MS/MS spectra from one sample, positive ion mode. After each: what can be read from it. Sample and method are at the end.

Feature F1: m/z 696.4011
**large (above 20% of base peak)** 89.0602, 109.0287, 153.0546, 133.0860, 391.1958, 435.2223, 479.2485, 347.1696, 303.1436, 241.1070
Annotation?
Fragments with one fitting formula: 153.0546 C8H9O3+, 109.0287 C6H5O2+, 89.0602 C4H9O2+. Often a marker: 89.0602 (polyethylene glycol unit); isomers are possible. tR 142 s.

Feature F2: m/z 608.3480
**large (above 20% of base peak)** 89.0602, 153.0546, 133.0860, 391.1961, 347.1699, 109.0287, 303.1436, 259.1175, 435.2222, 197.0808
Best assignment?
Fragments with one fitting formula: 153.0546 C8H9O3+, 109.0287 C6H5O2+, 89.0602 C4H9O2+. Often a marker: 89.0602 (polyethylene glycol unit); isomers are possible. tR 131 s.

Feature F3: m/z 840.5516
**small (below 20%)** 117.0913 [C6H13O2+], 133.0861, 87.0447 [C4H7O2+], 81.0341 [C5H5O+], 840.5532 [C49H79NO8P+ (precursor)], 79.0556, 83.0498 [C5H7O+]
**large (above 20% of base peak)** 103.0758 [C5H11O2+], 147.1017 [C7H15O3+], 89.0603
Annotation?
Ion formula probably C49H79NO8P+. This spectrum alone may not be enough to confirm it. tR 211 s.

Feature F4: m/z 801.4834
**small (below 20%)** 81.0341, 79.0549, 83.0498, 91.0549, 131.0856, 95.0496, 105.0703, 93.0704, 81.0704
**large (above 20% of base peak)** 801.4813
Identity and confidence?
Fragments with one fitting formula: 131.0856 C10H11+, 105.0703 C8H9+, 95.0496 C6H7O+, 93.0704 C7H9+, 91.0549 C7H7+, 83.0498 C5H7O+, 81.0704 C6H9+, 81.0341 C5H5O+, 79.0549 C6H7+. Often a marker: 91.0549 (benzyl or tropylium); isomers are possible. tR 210 s.

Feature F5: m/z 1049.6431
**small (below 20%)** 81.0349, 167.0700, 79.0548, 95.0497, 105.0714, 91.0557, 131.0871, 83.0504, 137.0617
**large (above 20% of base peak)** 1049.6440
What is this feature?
Fragments with one fitting formula: 95.0497 C6H7O+, 79.0548 C6H7+. tR 237 s.

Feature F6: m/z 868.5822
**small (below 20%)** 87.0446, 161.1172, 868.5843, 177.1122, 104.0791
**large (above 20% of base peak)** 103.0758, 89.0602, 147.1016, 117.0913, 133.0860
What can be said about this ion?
Fragments with one fitting formula: 161.1172 C8H17O3+, 147.1016 C7H15O3+, 117.0913 C6H13O2+, 103.0758 C5H11O2+, 89.0602 C4H9O2+, 87.0446 C4H7O2+. Often a marker: 89.0602 (polyethylene glycol unit); isomers are possible. tR 233 s.

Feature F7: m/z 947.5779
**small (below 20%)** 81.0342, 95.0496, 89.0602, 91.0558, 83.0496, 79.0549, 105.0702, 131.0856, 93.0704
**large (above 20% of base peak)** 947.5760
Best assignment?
Fragments with one fitting formula: 131.0856 C10H11+, 105.0702 C8H9+, 95.0496 C6H7O+, 93.0704 C7H9+, 89.0602 C4H9O2+, 83.0496 C5H7O+, 81.0342 C5H5O+, 79.0549 C6H7+. Often a marker: 89.0602 (polyethylene glycol unit); isomers are possible. tR 223 s.

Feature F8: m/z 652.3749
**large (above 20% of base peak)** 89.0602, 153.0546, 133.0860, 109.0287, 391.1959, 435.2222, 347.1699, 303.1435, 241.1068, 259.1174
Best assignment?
Fragments with one fitting formula: 153.0546 C8H9O3+, 109.0287 C6H5O2+, 89.0602 C4H9O2+. Often a marker: 89.0602 (polyethylene glycol unit); isomers are possible. tR 137 s.

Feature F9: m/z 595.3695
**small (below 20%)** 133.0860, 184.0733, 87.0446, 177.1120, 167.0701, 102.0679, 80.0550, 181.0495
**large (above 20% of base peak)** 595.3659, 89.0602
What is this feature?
Fragments with one fitting formula: 89.0602 C4H9O2+, 87.0446 C4H7O2+. Often a marker: 89.0602 (polyethylene glycol unit); isomers are possible. tR 212 s.

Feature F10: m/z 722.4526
**small (below 20%)** 484.3116 [C22H46NO10+], 528.3376 [C24H50NO11+], 114.0916 [C6H12NO+], 440.2850 [C20H42NO9+], 290.1960 [C14H28NO5+], 572.3636 [C26H54NO12+], 334.2221 [C16H32NO6+], 89.0602 [C4H9O2+], 246.1699 [C12H24NO4+]
**large (above 20% of base peak)** 722.4528 [C32H68NO16+ (precursor)]
Best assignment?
Ion formula probably C32H68NO16+. tR 136 s.
Candidates for C32H67NO16 [M+H]+, with the chance of each: 11% OCCOCCOCCOCCOCCOCCOCCOCCNCCOCCOCCOCCOCCOCCOCCOCCO; 3% OCCOCCOCCOCCOCCOCCN(CCOCCOCCOCCOCCO)CCOCCOCCOCCOCCO (in silico); 86% something else

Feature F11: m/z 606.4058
**small (below 20%)** 278.1132, 87.0446 [C4H7O2+], 561.3483 [C25H53O13+]
**large (above 20% of base peak)** 103.0757 [C5H11O2+], 89.0602 [C4H9O2+], 133.0860, 181.0495 [C9H9O4+], 147.1015 [C7H15O3+], 606.4053 [C27H60NO13+ (precursor)], 177.1120 [C8H17O4+]
Identity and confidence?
C27H60NO13+; most likely C27H56O13 as [M+NH4]+. No structure assigned. Likely class: Organooxygen compounds. tR 161 s.
Candidates for C27H56O13 [M+NH4]+, with the chance of each: 40% CCOCCOCCOCCOCCOCCOCCOCCOCCOCCOCCOCCOCCOC; 6% CCCOCCOCCOCCOCCOCCOCCOCCOCCOCCOCCOCCOCCO; 54% something else

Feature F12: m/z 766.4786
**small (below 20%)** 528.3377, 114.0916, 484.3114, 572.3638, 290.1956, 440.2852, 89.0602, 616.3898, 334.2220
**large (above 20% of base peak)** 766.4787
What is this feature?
Fragments with one fitting formula: 114.0916 C6H12NO+, 89.0602 C4H9O2+. Often a marker: 89.0602 (polyethylene glycol unit); isomers are possible. tR 141 s.

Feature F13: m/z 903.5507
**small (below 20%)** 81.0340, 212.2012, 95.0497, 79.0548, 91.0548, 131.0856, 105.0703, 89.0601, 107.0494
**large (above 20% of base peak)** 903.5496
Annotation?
Fragments with one fitting formula: 131.0856 C10H11+, 107.0494 C7H7O+, 105.0703 C8H9+, 95.0497 C6H7O+, 91.0548 C7H7+, 89.0601 C4H9O2+, 81.0340 C5H5O+, 79.0548 C6H7+. Often a marker: 91.0548 (benzyl or tropylium), 89.0601 (polyethylene glycol unit); isomers are possible. tR 222 s.

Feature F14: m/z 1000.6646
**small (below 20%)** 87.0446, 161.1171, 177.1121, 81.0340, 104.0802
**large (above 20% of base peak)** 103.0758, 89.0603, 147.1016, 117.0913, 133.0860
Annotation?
Fragments with one fitting formula: 161.1171 C8H17O3+, 147.1016 C7H15O3+, 117.0913 C6H13O2+, 103.0758 C5H11O2+, 89.0603 C4H9O2+, 87.0446 C4H7O2+, 81.0340 C5H5O+. Often a marker: 89.0603 (polyethylene glycol unit); isomers are possible. tR 237 s.

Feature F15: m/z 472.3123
**small (below 20%)** 177.1121 [C8H17O4+], 173.1172 [C9H17O3+], 455.2847 [C21H43O10+], 117.0913 [C6H13O2+], 90.0636
**large (above 20% of base peak)** 89.0602 [C4H9O2+], 133.0860, 87.0446 [C4H7O2+], 129.0911 [C7H13O2+], 85.0654 [C5H9O+]
What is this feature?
Tentatively C=CCOCCOCCOCCOCCOCCOCCOCCOCCOCCO (C21H42O10, [M+NH4]+). Likely class: Organooxygen compounds. tR 172 s.
Candidates for C21H42O10 [M+NH4]+, with the chance of each: 60% C=CCOCCOCCOCCOCCOCCOCCOCCOCCOCCO; 40% something else

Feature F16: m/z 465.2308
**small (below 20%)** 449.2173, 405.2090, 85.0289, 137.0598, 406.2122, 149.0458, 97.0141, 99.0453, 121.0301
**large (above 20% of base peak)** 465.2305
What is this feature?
Ion formula C19H38NaO11+; adduct and structure open. This ion alone may not settle the call. tR 143 s.

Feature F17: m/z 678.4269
**small (below 20%)** 440.2852 [C20H42NO9+], 181.0494 [C9H9O4+], 484.3114 [C22H46NO10+], 114.0916 [C6H12NO+], 528.3375 [C24H50NO11+], 396.2590 [C18H38NO8+], 290.1958 [C14H28NO5+], 246.1698 [C12H24NO4+], 89.0602 [C4H9O2+]
**large (above 20% of base peak)** 678.4267 [C30H64NO15+ (precursor)]
Which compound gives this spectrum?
Ion formula probably C30H64NO15+. tR 131 s.
Candidates for C30H63NO15 [M+H]+, with the chance of each: 9% OCCOCCOCCOCCOCCN(CCOCCOCCOCCOCCO)CCOCCOCCOCCOCCO (in silico); 4% OCCOCCOCCOCCOCCOCCOCCNCCOCCOCCOCCOCCOCCOCCOCCO; 87% something else

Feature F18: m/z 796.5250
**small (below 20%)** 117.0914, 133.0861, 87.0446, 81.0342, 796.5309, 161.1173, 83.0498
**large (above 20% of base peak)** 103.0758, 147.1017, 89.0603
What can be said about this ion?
Fragments with one fitting formula: 161.1173 C8H17O3+, 147.1017 C7H15O3+, 117.0914 C6H13O2+, 103.0758 C5H11O2+, 89.0603 C4H9O2+, 87.0446 C4H7O2+, 83.0498 C5H7O+, 81.0342 C5H5O+. Often a marker: 89.0603 (polyethylene glycol unit); isomers are possible. tR 209 s.

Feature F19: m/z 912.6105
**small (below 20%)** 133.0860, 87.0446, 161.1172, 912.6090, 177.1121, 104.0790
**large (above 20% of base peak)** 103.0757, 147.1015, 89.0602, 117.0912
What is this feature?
Fragments with one fitting formula: 161.1172 C8H17O3+, 147.1015 C7H15O3+, 117.0912 C6H13O2+, 103.0757 C5H11O2+, 89.0602 C4H9O2+, 87.0446 C4H7O2+. Often a marker: 89.0602 (polyethylene glycol unit); isomers are possible. tR 233 s.

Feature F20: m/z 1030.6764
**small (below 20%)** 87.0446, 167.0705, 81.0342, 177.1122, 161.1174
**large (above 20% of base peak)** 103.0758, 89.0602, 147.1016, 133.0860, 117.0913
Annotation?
Fragments with one fitting formula: 161.1174 C8H17O3+, 147.1016 C7H15O3+, 117.0913 C6H13O2+, 103.0758 C5H11O2+, 89.0602 C4H9O2+, 87.0446 C4H7O2+, 81.0342 C5H5O+. Often a marker: 89.0602 (polyethylene glycol unit); isomers are possible. tR 227 s.

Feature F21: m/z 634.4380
**small (below 20%)** 133.0860, 161.1172 [C8H17O3+], 634.4384 [C29H64NO13+ (precursor)], 87.0446 [C4H7O2+], 104.0790
**large (above 20% of base peak)** 103.0758 [C5H11O2+], 147.1016 [C7H15O3+], 117.0913 [C6H13O2+], 89.0602 [C4H9O2+]
Annotation?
C29H64NO13+; most likely C29H60O13 as [M+NH4]+. No structure assigned. tR 213 s.

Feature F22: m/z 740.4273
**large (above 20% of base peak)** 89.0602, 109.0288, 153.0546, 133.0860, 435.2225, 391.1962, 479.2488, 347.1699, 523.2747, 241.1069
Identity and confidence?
Fragments with one fitting formula: 153.0546 C8H9O3+, 109.0288 C6H5O2+, 89.0602 C4H9O2+. Often a marker: 89.0602 (polyethylene glycol unit); isomers are possible. tR 145 s.

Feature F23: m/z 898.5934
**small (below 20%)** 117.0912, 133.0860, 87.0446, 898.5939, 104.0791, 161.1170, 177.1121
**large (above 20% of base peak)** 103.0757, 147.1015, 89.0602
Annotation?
Fragments with one fitting formula: 147.1015 C7H15O3+, 117.0912 C6H13O2+, 103.0757 C5H11O2+, 89.0602 C4H9O2+, 87.0446 C4H7O2+. Often a marker: 89.0602 (polyethylene glycol unit); isomers are possible. tR 222 s.

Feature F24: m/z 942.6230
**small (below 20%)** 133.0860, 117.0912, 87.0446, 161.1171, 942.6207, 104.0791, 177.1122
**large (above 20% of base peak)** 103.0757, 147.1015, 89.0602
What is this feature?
Fragments with one fitting formula: 161.1171 C8H17O3+, 147.1015 C7H15O3+, 117.0912 C6H13O2+, 103.0757 C5H11O2+, 89.0602 C4H9O2+, 87.0446 C4H7O2+. Often a marker: 89.0602 (polyethylene glycol unit); isomers are possible. tR 223 s.

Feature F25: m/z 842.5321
**small (below 20%)** 177.1121 [C8H17O4+], 117.0912 [C6H13O2+], 131.0704 [C6H11O3+], 104.0790, 134.0894
**large (above 20% of base peak)** 89.0602 [C4H9O2+], 103.0757 [C5H11O2+], 133.0860, 147.1015 [C7H15O3+], 87.0446 [C4H7O2+]
What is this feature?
C37H80NO19+; most likely C37H76O19 as [M+NH4]+. No structure assigned. tR 180 s.
Candidates for C37H76O19 [M+NH4]+, with the chance of each: 49% COCCOCCOCCOCCOCCOCCOCCOCCOCCOCCOCCOCCOCCOCCOCCOCCOCCOCCO; 51% something else

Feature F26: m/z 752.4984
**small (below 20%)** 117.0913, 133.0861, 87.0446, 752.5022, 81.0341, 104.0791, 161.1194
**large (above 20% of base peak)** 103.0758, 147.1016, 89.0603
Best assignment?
Fragments with one fitting formula: 147.1016 C7H15O3+, 117.0913 C6H13O2+, 103.0758 C5H11O2+, 89.0603 C4H9O2+, 87.0446 C4H7O2+, 81.0341 C5H5O+. Often a marker: 89.0603 (polyethylene glycol unit); isomers are possible. tR 207 s.

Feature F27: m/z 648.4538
**small (below 20%)** 87.0446 [C4H7O2+], 161.1172 [C8H17O3+], 648.4524 [C30H66NO13+ (precursor)], 177.1121 [C8H17O4+], 102.0680
**large (above 20% of base peak)** 103.0758 [C5H11O2+], 89.0602 [C4H9O2+], 117.0913 [C6H13O2+], 133.0860, 147.1016 [C7H15O3+]
Which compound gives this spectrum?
C30H66NO13+; most likely C30H62O13 as [M+NH4]+. No structure assigned. Likely class: Organooxygen compounds. tR 228 s.

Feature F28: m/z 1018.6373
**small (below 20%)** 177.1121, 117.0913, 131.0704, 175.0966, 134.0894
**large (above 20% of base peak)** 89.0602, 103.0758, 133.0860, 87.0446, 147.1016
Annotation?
Fragments with one fitting formula: 147.1016 C7H15O3+, 131.0704 C6H11O3+, 117.0913 C6H13O2+, 103.0758 C5H11O2+, 89.0602 C4H9O2+, 87.0446 C4H7O2+. Often a marker: 89.0602 (polyethylene glycol unit); isomers are possible. tR 189 s.

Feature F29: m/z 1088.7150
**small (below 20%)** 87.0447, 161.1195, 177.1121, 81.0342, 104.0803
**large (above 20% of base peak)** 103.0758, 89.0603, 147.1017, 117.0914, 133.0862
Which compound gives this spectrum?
Fragments with one fitting formula: 147.1017 C7H15O3+, 117.0914 C6H13O2+, 103.0758 C5H11O2+, 89.0603 C4H9O2+, 87.0447 C4H7O2+, 81.0342 C5H5O+. Often a marker: 89.0603 (polyethylene glycol unit); isomers are possible. tR 239 s.

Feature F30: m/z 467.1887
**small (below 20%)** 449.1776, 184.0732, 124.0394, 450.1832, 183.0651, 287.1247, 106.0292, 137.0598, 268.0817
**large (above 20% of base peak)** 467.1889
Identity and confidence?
Losses from the precursor: H2O to 449.1776, C6H12O6 to 287.1247. Fragments with one fitting formula: 124.0394 C6H6NO2+. tR 130 s.

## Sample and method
Organism or sample type: Homo sapiens
Acquired on: Q Exactive
Preparation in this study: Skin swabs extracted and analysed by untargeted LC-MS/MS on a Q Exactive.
Material: skin swab
Title: MS Person Group 2
